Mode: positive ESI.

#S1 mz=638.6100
(283.2637) 100 (C18H35O2+)
(284.2667) 19
(311.2949) 100 (C20H39O2+)
(312.2975) 23
(638.6084) 39 (C40H80NO4+ precursor)
ID: Tentative composition C40H80NO4+. Observed at 12.2 min.

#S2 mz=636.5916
(281.2451) 5 (C18H33O2+)
(283.2626) 100 (C18H35O2+)
(284.2653) 16
(307.2617) 5 (C20H35O2+)
(309.2781) 56 (C20H37O2+)
(310.2812) 15
(311.2911) 5 (C20H39O2+)
(634.5774) 5
(636.5903) 32 (C40H78NO4+ precursor)
ID: Ion C40H78NO4+, likely [M]+ of C40H78NO4; structure open. Likely class: Fatty Acyls. Observed at 11.7 min.
Structure candidates for C40H78NO4 [M]+, most likely first: CCCCCCCCC=CCCCCCCCC(=O)OCC[N+](C)(C)CCOC(=O)CCCCCCCCCCCCCCC (in silico) (21%) | something else (79%)

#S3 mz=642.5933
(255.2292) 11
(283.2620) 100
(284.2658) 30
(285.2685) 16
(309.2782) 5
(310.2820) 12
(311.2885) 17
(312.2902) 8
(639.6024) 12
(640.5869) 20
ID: Tentative composition C39H78NO5+. Observed at 11.8 min.

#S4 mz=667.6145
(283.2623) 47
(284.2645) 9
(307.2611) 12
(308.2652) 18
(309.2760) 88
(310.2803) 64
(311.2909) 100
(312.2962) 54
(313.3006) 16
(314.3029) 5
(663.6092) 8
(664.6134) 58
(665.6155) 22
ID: Tentative composition C41H80NO5+. What was isolated is the M+1 isotope of that ion. Observed at 12.1 min.

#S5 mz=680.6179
(281.2465) 9 (C18H33O2+)
(283.2625) 79 (C18H35O2+)
(284.2660) 14
(295.2616) 5 (C19H35O2+)
(297.2783) 30 (C19H37O2+)
(298.2788) 9
(309.2779) 100 (C20H37O2+)
(310.2812) 17
(311.2932) 13 (C20H39O2+)
(312.2930) 6 (C19H38NO2+)
(323.2953) 4 (C21H39O2+)
(680.6182) 44 (C42H82NO5+ precursor)
ID: Tentative composition C42H82NO5+. Another ion of the same compound would help confirm this. Observed at 12.1 min.

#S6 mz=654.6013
(255.2308) 5 (C16H31O2+)
(269.2463) 8 (C17H33O2+)
(283.2621) 100 (C18H35O2+)
(284.2644) 22
(297.2779) 23 (C19H37O2+)
(298.2808) 4
(311.2913) 15 (C20H39O2+)
(654.6022) 25 (C40H80NO5+ precursor)
ID: Tentative composition C40H80NO5+. Observed at 12.0 min.

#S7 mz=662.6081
(307.2623) 18 (C20H35O2+)
(309.2787) 100 (C20H37O2+)
(310.2815) 17
(311.2935) 28 (C20H39O2+)
(312.2966) 6
(662.6061) 29 (C42H80NO4+ precursor)
ID: [M]+ of C42H80NO4; a weak lead is dimethyl-bis[2-[(Z)-octadec-9-enoyl]oxyethyl]azanium, CCCCCCCCC=CCCCCCCCC(=O)OCC[N+](C)(C)CCOC(=O)CCCCCCCC=CCCCCCCCC or something close to it. Likely class: Fatty Acyls. Observed at 12.0 min.
Structure candidates for C42H80NO4 [M]+, most likely first: dimethyl-bis[2-[(Z)-octadec-9-enoyl]oxyethyl]azanium, CCCCCCCCC=CCCCCCCCC(=O)OCC[N+](C)(C)CCOC(=O)CCCCCCCC=CCCCCCCCC (69%) | something else (31%)

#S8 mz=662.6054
(283.2620) 23 (C18H35O2+)
(309.2778) 100 (C20H37O2+)
(310.2814) 18
(311.2925) 14 (C20H39O2+)
(662.6066) 16 (C42H80NO4+ precursor)
ID: [M]+ of C42H80NO4; a weak lead is dimethyl-bis[2-[(Z)-octadec-9-enoyl]oxyethyl]azanium, CCCCCCCCC=CCCCCCCCC(=O)OCC[N+](C)(C)CCOC(=O)CCCCCCCC=CCCCCCCCC or something close to it. Likely class: Fatty Acyls. Observed at 11.9 min.
Structure candidates for C42H80NO4 [M]+, most likely first: dimethyl-bis[2-[(Z)-octadec-9-enoyl]oxyethyl]azanium, CCCCCCCCC=CCCCCCCCC(=O)OCC[N+](C)(C)CCOC(=O)CCCCCCCC=CCCCCCCCC (69%) | something else (31%)

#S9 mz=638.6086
(283.2632) 100 (C18H35O2+)
(284.2664) 18
(297.2775) 4 (C19H37O2+)
(309.2781) 12 (C20H37O2+)
(311.2948) 87 (C20H39O2+)
(312.2978) 18
(636.5913) 6
(638.6078) 37 (C40H80NO4+ precursor)
ID: Tentative composition C40H80NO4+. Observed at 12.2 min.

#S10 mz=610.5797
(255.2318) 55 (C16H31O2+)
(256.2348) 7
(283.2648) 100 (C18H35O2+)
(283.8149) 5
(284.2663) 57
(285.2684) 5
(311.2943) 53 (C20H39O2+)
(312.2971) 10
(610.5775) 45 (C38H76NO4+ precursor)
ID: Tentative composition C38H76NO4+. Observed at 11.7 min.
Structure candidates for C38H76NO4 [M]+, most likely first: bis(2-hexadecanoyloxyethyl)-dimethylazanium, CCCCCCCCCCCCCCCC(=O)OCC[N+](C)(C)CCOC(=O)CCCCCCCCCCCCCCC (36%) | something else (64%)

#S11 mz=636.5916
(281.2458) 5 (C18H33O2+)
(283.2627) 100 (C18H35O2+)
(284.2655) 18
(309.2785) 71 (C20H37O2+)
(310.2814) 14
(311.2918) 6 (C20H39O2+)
(636.5928) 27 (C40H78NO4+ precursor)
ID: Ion C40H78NO4+, likely [M]+ of C40H78NO4; structure open. Likely class: Fatty Acyls. Observed at 11.7 min.
Structure candidates for C40H78NO4 [M]+, most likely first: CCCCCCCCC=CCCCCCCCC(=O)OCC[N+](C)(C)CCOC(=O)CCCCCCCCCCCCCCC (in silico) (21%) | something else (79%)

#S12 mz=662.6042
(281.2454) 5 (C18H33O2+)
(283.2621) 52 (C18H35O2+)
(307.2603) 5 (C20H35O2+)
(309.2772) 100 (C20H37O2+)
(310.2798) 15
(311.2932) 36 (C20H39O2+)
(660.5950) 6
(662.6038) 13 (C42H80NO4+ precursor)
ID: [M]+ of C42H80NO4; a weak lead is dimethyl-bis[2-[(Z)-octadec-9-enoyl]oxyethyl]azanium, CCCCCCCCC=CCCCCCCCC(=O)OCC[N+](C)(C)CCOC(=O)CCCCCCCC=CCCCCCCCC or something close to it. A better scan would help confirm this. Observed at 11.8 min.
Structure candidates for C42H80NO4 [M]+, most likely first: dimethyl-bis[2-[(Z)-octadec-9-enoyl]oxyethyl]azanium, CCCCCCCCC=CCCCCCCCC(=O)OCC[N+](C)(C)CCOC(=O)CCCCCCCC=CCCCCCCCC (63%) | something else (37%)

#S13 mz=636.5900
(281.2458) 6 (C18H33O2+)
(283.2622) 100 (C18H35O2+)
(284.2648) 14
(307.2616) 11 (C20H35O2+)
(309.2779) 42 (C20H37O2+)
(310.2814) 10
(311.2934) 7 (C20H39O2+)
(634.5726) 7
(636.5892) 25 (C40H78NO4+ precursor)
ID: Ion C40H78NO4+, likely [M]+ of C40H78NO4; structure open. Likely class: Fatty Acyls. Observed at 11.7 min.
Structure candidates for C40H78NO4 [M]+, most likely first: CCCCCCCCC=CCCCCCCCC(=O)OCC[N+](C)(C)CCOC(=O)CCCCCCCCCCCCCCC (in silico) (21%) | something else (79%)

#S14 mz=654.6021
(255.2306) 6 (C16H31O2+)
(269.2468) 5 (C17H33O2+)
(283.2622) 100 (C18H35O2+)
(284.2660) 18
(297.2778) 21 (C19H37O2+)
(311.2927) 14 (C20H39O2+)
(654.5996) 27 (C40H80NO5+ precursor)
ID: Tentative composition C40H80NO5+. Observed at 12.0 min.

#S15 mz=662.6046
(281.2486) 5 (C18H33O2+)
(283.2623) 61 (C18H35O2+)
(307.2640) 8 (C20H35O2+)
(308.2693) 4
(309.2778) 100 (C20H37O2+)
(310.2813) 12
(311.2947) 54 (C20H39O2+)
(660.5857) 6
(662.6090) 16 (C42H80NO4+ precursor)
ID: [M]+ of C42H80NO4; a weak lead is dimethyl-bis[2-[(Z)-octadec-9-enoyl]oxyethyl]azanium, CCCCCCCCC=CCCCCCCCC(=O)OCC[N+](C)(C)CCOC(=O)CCCCCCCC=CCCCCCCCC or something close to it. A better scan would help confirm this. Observed at 11.8 min.
Structure candidates for C42H80NO4 [M]+, most likely first: dimethyl-bis[2-[(Z)-octadec-9-enoyl]oxyethyl]azanium, CCCCCCCCC=CCCCCCCCC(=O)OCC[N+](C)(C)CCOC(=O)CCCCCCCC=CCCCCCCCC (62%) | something else (38%)

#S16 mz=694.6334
(283.2623) 5 (C18H35O2+)
(309.2779) 97 (C20H37O2+)
(310.2822) 22
(311.2935) 100 (C20H39O2+)
(312.2970) 19
(694.6322) 37 (C43H84NO5+ precursor)
ID: Tentative composition C43H84NO5+. Observed at 12.2 min.
Structure candidates for C43H84NO5 [M]+, most likely first: CCCCCCCCC=CCCCCCCCC(=O)OCC[N+](C)(CCO)CCOC(=O)CCCCCCCCCCCCCCCCC (48%) | something else (52%)

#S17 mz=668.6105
(281.2480) 9 (C18H33O2+)
(283.2617) 100 (C18H35O2+)
(284.2661) 27
(285.2724) 4
(309.2775) 92 (C20H37O2+)
(310.2811) 26
(311.2937) 60 (C20H39O2+)
(312.2957) 22
(313.2977) 5
(666.6055) 32
(668.6104) 6
ID: Tentative composition C41H82NO5+. Observed at 11.9 min.

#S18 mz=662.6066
(283.2617) 6 (C18H35O2+)
(309.2784) 100 (C20H37O2+)
(310.2813) 23
(311.2901) 6
(662.6060) 18 (C42H80NO4+ precursor)
ID: [M]+ of C42H80NO4; a weak lead is dimethyl-bis[2-[(Z)-octadec-9-enoyl]oxyethyl]azanium, CCCCCCCCC=CCCCCCCCC(=O)OCC[N+](C)(C)CCOC(=O)CCCCCCCC=CCCCCCCCC or something close to it. Likely class: Fatty Acyls. Observed at 11.9 min.
Structure candidates for C42H80NO4 [M]+, most likely first: dimethyl-bis[2-[(Z)-octadec-9-enoyl]oxyethyl]azanium, CCCCCCCCC=CCCCCCCCC(=O)OCC[N+](C)(C)CCOC(=O)CCCCCCCC=CCCCCCCCC (69%) | something else (31%)

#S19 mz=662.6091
(307.2626) 40 (C20H35O2+)
(308.2657) 8
(309.2788) 100 (C20H37O2+)
(310.2818) 22
(311.2937) 68 (C20H39O2+)
(312.2971) 13
(662.6075) 37 (C42H80NO4+ precursor)
ID: [M]+ of C42H80NO4; a weak lead is dimethyl-bis[2-[(Z)-octadec-9-enoyl]oxyethyl]azanium, CCCCCCCCC=CCCCCCCCC(=O)OCC[N+](C)(C)CCOC(=O)CCCCCCCC=CCCCCCCCC or something close to it. Observed at 12.1 min.
Structure candidates for C42H80NO4 [M]+, most likely first: dimethyl-bis[2-[(Z)-octadec-9-enoyl]oxyethyl]azanium, CCCCCCCCC=CCCCCCCCC(=O)OCC[N+](C)(C)CCOC(=O)CCCCCCCC=CCCCCCCCC (68%) | something else (32%)

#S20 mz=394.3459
(134.0963) 12 (C9H12N+)
(135.1002) 1
(322.2530) 4 (C23H32N+ (*C(C)(C)c1ccc(Nc2ccc(C(C)(C)CC(C)(C)C)cc2)cc1))
(323.2595) 3
(324.2581) 1
(355.2456) 1
(394.3457) 100 (C28H44N+ precursor)
ID: [M+H]+ of C28H43N, probably DODPA, CC(C)(C)CC(C)(C)c1ccc(Nc2ccc(C(C)(C)CC(C)(C)C)cc2)cc1. Likely class: Benzene and substituted derivatives. Observed at 12.2 min.
Structure candidates for C28H43N [M+H]+, most likely first: DODPA, CC(C)(C)CC(C)(C)c1ccc(Nc2ccc(C(C)(C)CC(C)(C)C)cc2)cc1 (71%) | CCCCCC(C)(C)c1ccc(Nc2ccc(C(C)(C)CCCCC)cc2)cc1 (12%) | CCC(C)(C)C(C)(C)c1ccc(Nc2ccc(C(C)(C)C(C)(C)CC)cc2)cc1 (4%) | something else (13%)

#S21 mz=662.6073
(283.2618) 10 (C18H35O2+)
(309.2782) 100 (C20H37O2+)
(310.2822) 22
(311.2923) 11 (C20H39O2+)
(662.6075) 21 (C42H80NO4+ precursor)
ID: [M]+ of C42H80NO4; a weak lead is dimethyl-bis[2-[(Z)-octadec-9-enoyl]oxyethyl]azanium, CCCCCCCCC=CCCCCCCCC(=O)OCC[N+](C)(C)CCOC(=O)CCCCCCCC=CCCCCCCCC or something close to it. Likely class: Fatty Acyls. Observed at 11.9 min.
Structure candidates for C42H80NO4 [M]+, most likely first: dimethyl-bis[2-[(Z)-octadec-9-enoyl]oxyethyl]azanium, CCCCCCCCC=CCCCCCCCC(=O)OCC[N+](C)(C)CCOC(=O)CCCCCCCC=CCCCCCCCC (69%) | something else (31%)

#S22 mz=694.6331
(309.2787) 100 (C20H37O2+)
(310.2810) 23
(311.2942) 97 (C20H39O2+)
(312.2961) 21
(694.6344) 30 (C43H84NO5+ precursor)
ID: Tentative composition C43H84NO5+. Observed at 12.2 min.
Structure candidates for C43H84NO5 [M]+, most likely first: CCCCCCCCC=CCCCCCCCC(=O)OCC[N+](C)(CCO)CCOC(=O)CCCCCCCCCCCCCCCCC (48%) | something else (52%)

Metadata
Species named by the depositors: Homo sapiens
MS platform: maXis
Material: child mattress dust
Health: no asthma
Study: Mattress Dust
Tags: asthma
